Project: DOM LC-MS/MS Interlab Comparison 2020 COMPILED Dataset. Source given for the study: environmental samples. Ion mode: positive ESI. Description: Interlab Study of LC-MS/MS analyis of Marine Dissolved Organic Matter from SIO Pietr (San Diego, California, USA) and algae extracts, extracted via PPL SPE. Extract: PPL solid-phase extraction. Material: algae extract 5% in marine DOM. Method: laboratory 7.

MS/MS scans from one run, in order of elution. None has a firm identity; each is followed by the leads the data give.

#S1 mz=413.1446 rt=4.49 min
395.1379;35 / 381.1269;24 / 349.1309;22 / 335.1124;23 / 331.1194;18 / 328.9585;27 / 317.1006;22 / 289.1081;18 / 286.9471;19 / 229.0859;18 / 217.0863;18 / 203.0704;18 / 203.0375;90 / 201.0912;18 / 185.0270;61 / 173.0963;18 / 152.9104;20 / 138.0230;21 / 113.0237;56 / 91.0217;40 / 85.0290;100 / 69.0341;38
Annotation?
Fragments with one fitting formula: 173.0963 C12H13O+, 113.0237 C5H5O3+, 85.0290 C4H5O2+, 69.0341 C4H5O+.

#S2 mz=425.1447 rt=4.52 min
425.1433;100 = C20H25O10+ precursor / 407.1810;15 / 407.1330;34 / 393.1229;24 / 379.1427;13 / 375.1103;12 / 365.1290;12 / 361.1304;18 = C19H21O7+ / 347.1159;21 / 343.1184;13 = C19H19O6+ / 329.1024;25 = C18H17O6+ / 319.1203;12 / 315.1238;12 = C18H19O5+ / 301.1078;20 = C17H17O5+ / 283.0968;16 = C17H15O4+ / 273.1121;13 = C16H17O4+ / 255.1009;16 / 241.1220;14 / 241.0866;18 = C15H13O3+ / 227.1071;15 = C15H15O2+ / 213.0917;19 = C14H13O2+ / 201.0912;14 = C13H13O2+
Best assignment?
Ion C20H25O10+, likely [M+H]+ of C20H24O10; structure open.

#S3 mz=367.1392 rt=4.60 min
367.1405;100 = C18H23O8+ precursor / 349.1294;38 = C18H21O7+ / 335.1212;40 / 331.1180;19 = C18H19O6+ / 321.1369;24 / 317.1082;17 / 307.1244;19 / 303.1233;25 = C17H19O5+ / 289.1093;22 / 285.1125;16 = C17H17O4+ / 271.0972;16 = C16H15O4+ / 261.1133;19 = C15H17O4+ / 257.1165;21 / 243.1010;31 / 229.0852;19 / 219.0995;15 / 215.1064;21 / 201.0910;19 = C13H13O2+ / 189.0905;16 / 187.1115;15 = C13H15O+ / 173.0960;22 = C12H13O+ / 159.0806;19 = C11H11O+
Which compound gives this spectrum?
The ion is C18H23O8+. May be an in-source fragment.

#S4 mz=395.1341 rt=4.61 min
395.1327;100 = C19H23O9+ precursor / 377.1661;14 / 377.1194;23 / 363.1588;17 / 363.1096;14 = C18H19O8+ / 349.1293;18 = C18H21O7+ / 335.1159;14 / 331.1183;15 = C18H19O6+ / 317.1403;12 = C18H21O5+ / 317.1035;17 = C17H17O6+ / 303.1240;11 = C17H19O5+ / 289.1082;15 = C16H17O5+ / 285.1129;16 = C17H17O4+ / 271.0963;15 / 257.1170;13 / 243.1014;15 = C15H15O3+ / 229.1219;12 / 227.1066;14 = C15H15O2+ / 215.1065;14 = C14H15O2+ / 213.0919;12 = C14H13O2+ / 201.0908;12 = C13H13O2+ / 159.0805;11 = C11H11O+
Which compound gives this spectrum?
Ion C19H23O9+, likely [M+H]+ of C19H22O9; structure open.

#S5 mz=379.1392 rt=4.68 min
379.1411;100 = C19H23O8+ precursor / 361.1737;11 / 361.1318;27 / 347.1609;11 / 347.1212;20 / 343.1185;11 = C19H19O6+ / 333.1350;16 = C18H21O6+ / 319.1220;14 / 315.1237;17 = C18H19O5+ / 301.1085;18 = C17H17O5+ / 287.1286;12 = C17H19O4+ / 273.1128;13 = C16H17O4+ / 269.1177;11 = C17H17O3+ / 259.0950;13 / 255.1023;13 = C16H15O3+ / 245.1163;10 / 241.1224;10 = C16H17O2+ / 231.1011;10 / 227.1067;13 = C15H15O2+ / 213.0911;12 = C14H13O2+ / 201.0906;10 / 185.0965;10 = C13H13O+
Identity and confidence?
Ion C19H23O8+, likely [M+H]+ of C19H22O8; structure open.

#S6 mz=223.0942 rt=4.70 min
223.0941;100 = C10H16NaO4+ precursor / 205.1215;6 / 205.0848;3 = C10H14NaO3+ / 195.1013;3 / 177.1266;3 / 177.0911;7 / 167.0702;5 = C9H11O3+ / 163.1117;7 / 163.0754;12 = C10H11O2+ / 163.0394;3 / 149.0962;4 = C10H13O+ / 149.0598;5 = C9H9O2+ / 145.1014;2 / 135.0806;14 = C9H11O+ / 123.0805;3 = C8H11O+ / 121.1013;4 = C9H13+ / 121.0651;8 = C8H9O+ / 119.0859;3 = C9H11+ / 117.0700;3 = C9H9+ / 107.0859;5 = C8H11+ / 105.0702;3 = C8H9+ / 93.0703;3 = C7H9+
Best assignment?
Ion C10H16NaO4+, likely [M+Na]+ of C10H16O4; structure open.
Possible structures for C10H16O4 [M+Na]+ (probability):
- Camphoric acid, CC1(C(=O)O)CCC(C(=O)O)C1(C)C, p=0.10
- something else, p=0.90

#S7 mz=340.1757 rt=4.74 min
340.1763;100 = C17H26NO6+ precursor / 322.1296;8 / 308.1495;7 = C16H22NO5+ / 308.1128;12 / 280.1543;54 = C15H22NO4+ / 280.1206;7 / 262.1429;9 / 262.1092;8 = C14H16NO4+ / 248.1285;11 = C14H18NO3+ / 230.1185;6 = C14H16NO2+ / 226.1440;17 = C12H20NO3+ / 203.1064;12 = C13H15O2+ / 202.1225;15 = C13H16NO+ / 193.1229;7 = C12H17O2+ / 191.1071;7 = C12H15O2+ / 175.1123;8 = C12H15O+ / 161.0962;10 = C11H13O+ / 126.0552;8 = C6H8NO2+ / 119.0858;8 = C9H11+ / 95.0860;21 = C7H11+ / 88.0398;53 = C3H6NO2+ / 80.0500;8 = C5H6N+
Best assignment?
Ion C17H26NO6+, likely [M+H]+ of C17H25NO6; structure open.

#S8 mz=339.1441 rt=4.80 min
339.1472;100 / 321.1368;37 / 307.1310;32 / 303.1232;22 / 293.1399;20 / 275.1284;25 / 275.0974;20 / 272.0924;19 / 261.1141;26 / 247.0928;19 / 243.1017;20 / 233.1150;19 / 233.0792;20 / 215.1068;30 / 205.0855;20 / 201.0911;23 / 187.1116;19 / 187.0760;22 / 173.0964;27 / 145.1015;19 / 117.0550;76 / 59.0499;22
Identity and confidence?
Neutral losses: 2 H2O to 303.1232, CH2O2 to 293.1399, CH2O2 + H2O to 275.1284. Fragments with one fitting formula: 145.1015 C11H13+, 117.0550 C5H9O3+.

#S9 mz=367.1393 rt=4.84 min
367.1397;100 = C18H23O8+ precursor / 349.1307;35 / 335.1207;30 / 331.1186;13 = C18H19O6+ / 321.1343;23 = C17H21O6+ / 307.1223;19 / 303.1238;25 = C17H19O5+ / 289.1082;17 = C16H17O5+ / 285.1116;14 / 275.1283;15 = C16H19O4+ / 271.0969;14 = C16H15O4+ / 261.1096;18 / 245.1175;15 = C15H17O3+ / 243.1014;22 = C15H15O3+ / 229.1217;13 / 229.0856;16 / 219.0999;13 / 215.1063;20 / 203.1072;13 = C13H15O2+ / 201.0908;19 = C13H13O2+ / 187.1118;16 = C13H15O+ / 173.0962;14 = C12H13O+
Best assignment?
Ion C18H23O8+, likely [M+H]+ of C18H22O8; structure open.

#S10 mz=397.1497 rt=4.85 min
397.1484;100 = C19H25O9+ precursor / 379.1398;39 = C19H23O8+ / 365.1291;24 / 361.1287;17 = C19H21O7+ / 351.1483;20 / 347.1138;22 = C18H19O7+ / 337.1320;14 / 333.1340;21 = C18H21O6+ / 319.1189;26 = C17H19O6+ / 315.1239;17 = C18H19O5+ / 301.1078;17 = C17H17O5+ / 291.1237;19 = C16H19O5+ / 273.1113;19 / 259.0951;18 / 245.1169;16 / 231.1009;23 / 229.0863;14 = C14H13O3+ / 227.1078;19 = C15H15O2+ / 213.0908;16 = C14H13O2+ / 201.0909;15 = C13H13O2+ / 187.1116;14 = C13H15O+ / 173.0960;14 = C12H13O+
What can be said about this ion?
Ion C19H25O9+, likely [M+H]+ of C19H24O9; structure open.

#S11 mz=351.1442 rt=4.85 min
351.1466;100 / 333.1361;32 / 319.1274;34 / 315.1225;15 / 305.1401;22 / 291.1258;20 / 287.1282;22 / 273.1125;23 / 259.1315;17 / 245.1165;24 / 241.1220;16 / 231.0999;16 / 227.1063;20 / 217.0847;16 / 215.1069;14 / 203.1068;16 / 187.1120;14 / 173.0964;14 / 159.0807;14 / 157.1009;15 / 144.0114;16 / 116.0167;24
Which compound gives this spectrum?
Ion C18H23O7+, likely [M+H]+ of C18H22O7; structure open.

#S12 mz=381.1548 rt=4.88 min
381.1564;100 = C19H25O8+ precursor / 363.1466;41 / 349.1374;33 / 345.1337;27 = C19H21O6+ / 335.1119;22 / 321.1390;19 / 317.1395;29 = C18H21O5+ / 303.1238;30 = C17H19O5+ / 301.0708;26 = C16H13O6+ / 285.1122;21 = C17H17O4+ / 275.1279;23 = C16H19O4+ / 271.1323;22 / 271.0960;17 / 257.1173;26 = C16H17O3+ / 243.1011;22 / 229.1219;19 / 229.0862;18 = C14H13O3+ / 215.1066;23 = C14H15O2+ / 201.0911;21 = C13H13O2+ / 187.1118;18 = C13H15O+ / 185.0959;18 = C13H13O+ / 173.0966;19 = C12H13O+
What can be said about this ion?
Ion C19H25O8+, likely [M+H]+ of C19H24O8; structure open.

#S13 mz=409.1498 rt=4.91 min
409.1501;100 = C20H25O9+ precursor / 391.1394;22 = C20H23O8+ / 377.1308;21 / 373.1248;15 / 363.1450;15 = C19H23O7+ / 359.1168;11 / 349.1327;13 / 345.1346;15 = C19H21O6+ / 331.1202;18 / 327.1233;12 = C19H19O5+ / 317.1052;14 / 303.1237;13 = C17H19O5+ / 299.1289;13 = C18H19O4+ / 285.1122;18 = C17H17O4+ / 257.1168;14 / 243.1025;12 = C15H15O3+ / 229.1226;11 = C15H17O2+ / 225.0912;11 = C15H13O2+ / 215.1068;12 = C14H15O2+ / 201.0910;11 = C13H13O2+ / 199.1121;11 = C14H15O+ / 157.1011;11 = C12H13+
Which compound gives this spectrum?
Ion C20H25O9+, likely [M+H]+ of C20H24O9; structure open.

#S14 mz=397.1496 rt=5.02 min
397.1483;100 = C19H25O9+ precursor / 379.1386;27 / 365.1281;23 / 361.1284;18 = C19H21O7+ / 351.1453;19 = C18H23O7+ / 347.1121;18 / 337.1312;17 / 333.1383;19 / 319.1187;26 = C17H19O6+ / 315.1227;17 / 301.1077;25 = C17H17O5+ / 287.1273;18 / 273.1126;27 = C16H17O4+ / 259.0967;20 = C15H15O4+ / 255.1019;15 = C16H15O3+ / 245.0810;16 = C14H13O4+ / 231.1017;16 = C14H15O3+ / 227.1066;23 = C15H15O2+ / 203.1061;18 / 187.1118;15 = C13H15O+ / 173.0964;16 = C12H13O+ / 138.0552;29
Which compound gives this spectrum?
Ion C19H25O9+, likely [M+H]+ of C19H24O9; structure open.

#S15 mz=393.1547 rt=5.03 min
393.1565;100 = C20H25O8+ precursor / 375.1470;28 / 361.1376;24 / 357.1337;18 = C20H21O6+ / 347.1500;20 = C19H23O6+ / 333.1369;16 / 329.1398;17 = C19H21O5+ / 315.1240;19 = C18H19O5+ / 301.1100;16 / 297.1130;13 = C18H17O4+ / 287.1290;15 = C17H19O4+ / 283.1330;15 = C18H19O3+ / 273.1128;14 = C16H17O4+ / 269.1178;16 = C17H17O3+ / 259.0955;13 / 255.1018;13 = C16H15O3+ / 241.1225;17 = C16H17O2+ / 241.0854;13 / 231.1022;13 = C14H15O3+ / 227.1065;16 = C15H15O2+ / 213.0925;12 = C14H13O2+ / 201.0913;12 = C13H13O2+
What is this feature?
Ion formula probably C20H25O8+.

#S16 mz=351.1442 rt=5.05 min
351.1445;100 = C18H23O7+ precursor / 333.1357;28 / 319.1247;25 / 315.1225;16 / 305.1397;22 = C17H21O5+ / 291.1267;20 / 287.1279;23 = C17H19O4+ / 273.1127;22 = C16H17O4+ / 259.0959;14 / 255.1013;15 / 245.1166;22 / 245.0797;14 / 231.1001;17 / 227.1066;22 = C15H15O2+ / 217.1223;14 = C14H17O2+ / 217.0862;17 = C13H13O3+ / 213.0910;18 = C14H13O2+ / 201.0909;14 = C13H13O2+ / 199.1121;14 = C14H15O+ / 185.0965;16 = C13H13O+ / 173.0959;18 = C12H13O+ / 164.0702;14
Annotation?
Ion C18H23O7+, likely [M+H]+ of C18H22O7; structure open.

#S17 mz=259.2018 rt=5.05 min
259.2054;4 = C13H27N2O3+ precursor / 213.1274;4 / 213.0907;5 / 199.1806;3 / 199.1120;5 / 199.0757;6 / 185.0963;4 / 171.1167;3 / 171.0803;3 / 157.1008;4 / 146.1177;44 = C7H16NO2+ / 143.0858;4 / 86.0970;100 = C5H12N+
What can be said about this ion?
[M+H]+ of C13H26N2O3; a weak lead is Leu-leu-ome, COC(=O)C(CC(C)C)NC(=O)C(N)CC(C)C or something close to it.

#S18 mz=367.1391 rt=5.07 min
367.1382;100 = C18H23O8+ precursor / 349.1290;29 = C18H21O7+ / 335.1170;25 / 321.1342;16 = C17H21O6+ / 317.1026;15 = C17H17O6+ / 307.1198;17 / 303.1234;26 = C17H19O5+ / 289.1074;23 = C16H17O5+ / 281.2011;23 / 275.1283;18 = C16H19O4+ / 271.0965;14 = C16H15O4+ / 261.1123;21 = C15H17O4+ / 257.1179;17 = C16H17O3+ / 247.0947;14 / 243.1012;22 / 229.1217;15 / 229.0854;19 / 219.1005;14 / 215.1065;17 = C14H15O2+ / 201.0912;20 = C13H13O2+ / 187.1112;13 / 173.0959;16 = C12H13O+
What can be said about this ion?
Ion C18H23O8+, likely [M+H]+ of C18H22O8; structure open.

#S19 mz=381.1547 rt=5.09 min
381.1566;100 = C19H25O8+ precursor / 363.1473;39 / 349.1359;29 / 349.0955;58 / 345.1315;23 / 335.1511;25 / 331.1205;19 / 321.1388;19 / 321.1040;17 / 317.1392;30 = C18H21O5+ / 303.1247;29 = C17H19O5+ / 285.1125;20 = C17H17O4+ / 275.1261;20 / 271.1311;23 / 271.0967;16 = C16H15O4+ / 261.1106;17 / 257.1175;23 = C16H17O3+ / 243.1020;21 = C15H15O3+ / 229.1223;26 = C15H17O2+ / 229.0856;22 / 215.1057;21 / 201.0914;19 = C13H13O2+
Best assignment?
Ion C19H25O8+, likely [M+H]+ of C19H24O8; structure open. This scan alone may not settle the call.

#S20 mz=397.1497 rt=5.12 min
397.1489;100 = C19H25O9+ precursor / 379.1415;27 / 361.1287;17 = C19H21O7+ / 351.1456;18 = C18H23O7+ / 347.1163;18 / 337.1307;20 / 333.1336;28 = C18H21O6+ / 319.1151;31 / 301.1073;24 = C17H17O5+ / 291.1230;23 = C16H19O5+ / 287.1281;17 = C17H19O4+ / 273.1128;29 = C16H17O4+ / 259.0953;22 / 255.1019;20 = C16H15O3+ / 241.0851;21 / 231.1013;25 / 227.1067;20 = C15H15O2+ / 217.0863;18 = C13H13O3+ / 203.1066;19 = C13H15O2+ / 173.0966;18 = C12H13O+ / 109.0653;20 = C7H9O+ / 83.0499;18 = C5H7O+
Which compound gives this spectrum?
Ion C19H25O9+, likely [M+H]+ of C19H24O9; structure open.

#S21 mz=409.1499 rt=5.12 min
409.1487;100 = C20H25O9+ precursor / 391.1372;28 / 377.1253;22 = C19H21O8+ / 373.1290;10 = C20H21O7+ / 363.1435;17 / 349.1301;18 = C18H21O7+ / 345.1381;14 / 331.1189;24 = C18H19O6+ / 327.1228;11 = C19H19O5+ / 317.1025;11 = C17H17O6+ / 313.1066;14 / 303.1237;17 = C17H19O5+ / 299.1276;10 / 289.1092;11 / 285.1123;15 = C17H17O4+ / 271.0985;12 / 243.1014;14 = C15H15O3+ / 241.1235;13 = C16H17O2+ / 239.1075;13 = C16H15O2+ / 229.1223;12 = C15H17O2+ / 215.1072;12 = C14H15O2+ / 187.0753;10 = C12H11O2+
What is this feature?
Ion C20H25O9+, likely [M+H]+ of C20H24O9; structure open.
Possible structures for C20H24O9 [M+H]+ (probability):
- CC1C(=O)OC2C(O)C34C5CC(C(C)(C)C)C36CC(=O)OC6OC4(C(=O)O5)C12O, p=0.12
- COC(=O)C(C)C1OC(=O)C=C2C1C(O)C1OC(=O)C3(C)C(O)C4OC4C2(C)C13 (in silico), p=0.11
- C=C(C(=O)OC)C1CC(=O)CC2OC3C(CC(C)(O)CC2=O)OC(=O)C32OC2C1, p=0.04
- something else, p=0.73

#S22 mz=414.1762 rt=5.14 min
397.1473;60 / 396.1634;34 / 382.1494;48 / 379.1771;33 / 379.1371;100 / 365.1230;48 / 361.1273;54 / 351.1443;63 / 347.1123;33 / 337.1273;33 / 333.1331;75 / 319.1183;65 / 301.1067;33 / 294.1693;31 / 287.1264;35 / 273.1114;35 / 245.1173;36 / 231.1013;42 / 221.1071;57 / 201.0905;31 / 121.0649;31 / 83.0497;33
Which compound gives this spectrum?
Ion formula probably C19H28NO9+.
